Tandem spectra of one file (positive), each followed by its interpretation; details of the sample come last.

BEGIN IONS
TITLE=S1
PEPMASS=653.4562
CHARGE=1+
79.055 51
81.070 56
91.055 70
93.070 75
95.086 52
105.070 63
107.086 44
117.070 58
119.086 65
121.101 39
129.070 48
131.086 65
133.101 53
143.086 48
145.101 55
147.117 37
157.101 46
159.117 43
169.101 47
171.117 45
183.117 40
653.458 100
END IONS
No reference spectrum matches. Ranked ion formulas (unconfirmed): C44H61O4+ 0.70. Top candidate: [M+H]+ of C44H60O4. Small ions: 131.086 C10H11+, 119.086 C9H11+, 105.070 C8H9+, 93.070 C7H9+, 91.055 C7H7+. Commonly read as 91.055 (benzyl or tropylium), though other structures fit. RT 10.3 min.

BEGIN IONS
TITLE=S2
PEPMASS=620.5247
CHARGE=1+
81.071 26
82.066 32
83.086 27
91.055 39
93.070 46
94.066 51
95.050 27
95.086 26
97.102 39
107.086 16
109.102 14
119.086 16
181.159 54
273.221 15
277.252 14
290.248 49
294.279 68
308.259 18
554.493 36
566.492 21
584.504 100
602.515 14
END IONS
Tentatively the lipid Cer 38:4;O4 (C38H69NO5, [M+H]+). RT 11.6 min.

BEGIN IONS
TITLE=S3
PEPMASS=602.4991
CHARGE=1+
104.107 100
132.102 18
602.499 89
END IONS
Best ion formula, uncertain: C34H68NO7+. RT 10.6 min.
Possible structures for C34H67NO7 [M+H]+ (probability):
  CCCCCCCCCCCCCCCCCCCCCCCC(=O)OCC(O)COC(OCC[N+](C)(C)C)C(=O)[O-]: 0.32
  not listed: 0.68

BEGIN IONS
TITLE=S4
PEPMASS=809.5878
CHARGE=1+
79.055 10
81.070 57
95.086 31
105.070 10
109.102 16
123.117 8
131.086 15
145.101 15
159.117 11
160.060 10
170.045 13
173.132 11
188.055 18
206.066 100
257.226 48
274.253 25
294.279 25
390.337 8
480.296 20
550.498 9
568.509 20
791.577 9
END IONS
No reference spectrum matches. No formula scored well. Small ions: 145.101 C11H13+, 131.086 C10H11+, 109.102 C8H13+, 95.086 C7H11+, 81.070 C6H9+. RT 10.7 min.

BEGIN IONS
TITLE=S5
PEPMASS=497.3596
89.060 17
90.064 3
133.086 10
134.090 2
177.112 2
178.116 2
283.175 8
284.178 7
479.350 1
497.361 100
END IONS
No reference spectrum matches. Ranked ion formulas (unconfirmed): C25H54O7P+ 0.89. Top candidate: [M+H]+ of C25H53O7P. Small ions: 133.086 C6H13O3+, 89.060 C4H9O2+. Commonly read as 133.086 (polyethylene glycol unit), 89.060 (polyethylene glycol unit), though other structures fit. RT 11.2 min.

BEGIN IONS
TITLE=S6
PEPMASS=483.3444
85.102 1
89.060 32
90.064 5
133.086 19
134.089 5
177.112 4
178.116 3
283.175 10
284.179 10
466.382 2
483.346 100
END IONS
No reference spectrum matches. Ranked ion formulas (unconfirmed): C24H52O7P+ 0.86. Top candidate: [M+H]+ of C24H51O7P. Small ions: 133.086 C6H13O3+, 89.060 C4H9O2+. Commonly read as 133.086 (polyethylene glycol unit), 89.060 (polyethylene glycol unit), though other structures fit. RT 11.0 min.

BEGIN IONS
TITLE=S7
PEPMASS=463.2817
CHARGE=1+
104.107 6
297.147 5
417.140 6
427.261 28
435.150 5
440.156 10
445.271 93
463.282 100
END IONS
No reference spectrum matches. Ranked ion formulas (unconfirmed): C23H44O7P+ 0.65; C28H40NaO4+ 0.23. Top candidate: [M+H]+ of C23H43O7P. Mass differences fit H2O to 445.271, 2 H2O to 427.261. RT 10.3 min.

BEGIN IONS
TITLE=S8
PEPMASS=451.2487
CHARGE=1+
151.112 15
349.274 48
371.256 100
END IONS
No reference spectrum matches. Ranked ion formulas (unconfirmed): C23H40NaO5S+ 0.25. Small ions: 151.112 C10H15O+. RT 10.7 min.

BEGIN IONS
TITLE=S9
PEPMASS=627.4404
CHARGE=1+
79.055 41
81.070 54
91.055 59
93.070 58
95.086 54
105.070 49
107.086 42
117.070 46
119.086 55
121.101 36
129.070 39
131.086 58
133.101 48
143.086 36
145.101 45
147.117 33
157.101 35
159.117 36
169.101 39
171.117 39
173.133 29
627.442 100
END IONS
Best ion formula, uncertain: C42H59O4+. RT 10.2 min.

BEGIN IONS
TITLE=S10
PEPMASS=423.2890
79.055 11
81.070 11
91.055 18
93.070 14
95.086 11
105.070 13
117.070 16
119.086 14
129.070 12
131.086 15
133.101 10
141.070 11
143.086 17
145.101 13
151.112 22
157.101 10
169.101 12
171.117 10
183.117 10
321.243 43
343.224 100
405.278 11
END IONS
Best ion formula, uncertain: C28H39O3+. RT 10.2 min.

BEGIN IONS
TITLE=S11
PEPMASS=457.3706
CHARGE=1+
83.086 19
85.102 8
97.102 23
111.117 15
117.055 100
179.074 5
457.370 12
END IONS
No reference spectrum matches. Ranked ion formulas (unconfirmed): C27H53O3S+ 0.87. Top candidate: [M+H]+ of C27H52O3S. Small ions: 117.055 C5H9O3+, 111.117 C8H15+, 97.102 C7H13+, 85.102 C6H13+, 83.086 C6H11+. RT 12.4 min.

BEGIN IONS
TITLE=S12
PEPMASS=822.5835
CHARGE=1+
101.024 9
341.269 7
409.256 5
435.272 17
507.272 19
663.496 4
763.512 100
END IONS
Best ion formula, uncertain: C48H81NNaO8+. RT 11.3 min.

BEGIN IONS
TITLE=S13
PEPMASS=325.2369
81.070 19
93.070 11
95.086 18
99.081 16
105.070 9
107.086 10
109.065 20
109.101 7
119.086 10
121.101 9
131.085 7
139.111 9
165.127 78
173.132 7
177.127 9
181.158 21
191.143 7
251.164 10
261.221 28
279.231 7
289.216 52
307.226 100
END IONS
Ion C19H33O4+, likely [M+H]+ of C19H32O4; structure open. RT 10.0 min.

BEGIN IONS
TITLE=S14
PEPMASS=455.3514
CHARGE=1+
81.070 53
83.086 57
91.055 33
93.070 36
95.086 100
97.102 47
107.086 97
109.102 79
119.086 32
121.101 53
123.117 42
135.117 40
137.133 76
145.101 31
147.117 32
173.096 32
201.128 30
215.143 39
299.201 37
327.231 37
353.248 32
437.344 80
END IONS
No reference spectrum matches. No formula scored well. Small ions: 137.133 C10H17+, 109.102 C8H13+, 107.086 C8H11+, 95.086 C7H11+, 83.086 C6H11+. RT 10.9 min.

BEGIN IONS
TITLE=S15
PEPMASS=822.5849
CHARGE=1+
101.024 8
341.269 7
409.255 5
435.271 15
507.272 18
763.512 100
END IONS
Best ion formula, uncertain: C48H81NNaO8+. RT 10.9 min.

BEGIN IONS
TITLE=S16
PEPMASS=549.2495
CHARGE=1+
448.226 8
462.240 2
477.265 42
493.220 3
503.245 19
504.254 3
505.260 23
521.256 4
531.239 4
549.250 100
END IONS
Tentatively C=Cc1c(C)c2cc3nc4c5c6nc(cc7[nH]c(cc1[nH]2)c(C)c7CC)C(C)=C6C(=O)OC5(O)C(=O)CCC4C3C or a related isomer (C33H32N4O4, [M+H]+). Likely class: Tetrapyrroles and derivatives. RT 11.3 min.
Possible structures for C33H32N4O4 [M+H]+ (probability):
  C=Cc1c(C)c2cc3nc4c5c6nc(cc7[nH]c(cc1[nH]2)c(C)c7CC)C(C)=C6C(=O)OC5(O)C(=O)CCC4C3C: 0.35
  C=CC1=C(C)c2cc3[nH]c(c4c5[nH]c(cc6nc(cc1n2)C(C)=C6CC)c(C)c5C(=O)OC4=O)C(CCC=O)C3C (in silico): 0.04
  not listed: 0.61

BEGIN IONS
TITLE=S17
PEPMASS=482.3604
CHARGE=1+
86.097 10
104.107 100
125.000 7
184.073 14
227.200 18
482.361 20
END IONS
Ion C24H53NO6P+, likely [M+H]+ of C24H52NO6P; structure open. Likely class: Glycerophospholipids. RT 10.5 min.

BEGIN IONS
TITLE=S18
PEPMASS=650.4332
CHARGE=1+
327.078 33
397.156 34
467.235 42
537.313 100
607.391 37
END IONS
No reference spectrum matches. Ranked ion formulas (unconfirmed): C40H61NO4P+ 0.27. RT 12.2 min.

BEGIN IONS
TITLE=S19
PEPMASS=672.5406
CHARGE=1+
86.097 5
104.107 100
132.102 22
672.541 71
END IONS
Ion C38H74NO8+, likely [M+H]+ of C38H73NO8; structure open. Likely class: Glycerolipids. RT 10.4 min.

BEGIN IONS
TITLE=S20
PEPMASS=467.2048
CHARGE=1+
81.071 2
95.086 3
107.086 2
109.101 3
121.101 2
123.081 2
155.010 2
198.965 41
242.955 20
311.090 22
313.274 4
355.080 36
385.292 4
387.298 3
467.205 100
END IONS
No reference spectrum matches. No formula scored well. Small ions: 123.081 C8H11O+, 121.101 C9H13+, 109.101 C8H13+, 95.086 C7H11+, 81.071 C6H9+. RT 10.5 min.

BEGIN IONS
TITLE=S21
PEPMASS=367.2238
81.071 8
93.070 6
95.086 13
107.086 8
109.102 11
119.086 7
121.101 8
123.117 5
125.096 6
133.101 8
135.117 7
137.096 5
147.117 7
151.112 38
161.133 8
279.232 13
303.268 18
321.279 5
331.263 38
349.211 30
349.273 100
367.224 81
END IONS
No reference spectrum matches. No formula scored well. Small ions: 161.133 C12H17+, 151.112 C10H15O+, 133.101 C10H13+, 109.102 C8H13+, 95.086 C7H11+. RT 10.3 min.

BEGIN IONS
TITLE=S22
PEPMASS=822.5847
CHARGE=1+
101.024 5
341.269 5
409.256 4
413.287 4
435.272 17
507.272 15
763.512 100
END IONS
Best ion formula, uncertain: C48H81NNaO8+. RT 12.5 min.

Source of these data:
Species named by the depositors: Lingulodinium
MS platform: Q Exactive
Method: positive mode
Material: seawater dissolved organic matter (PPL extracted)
Setting: coastal pier, red tide bloom
Project: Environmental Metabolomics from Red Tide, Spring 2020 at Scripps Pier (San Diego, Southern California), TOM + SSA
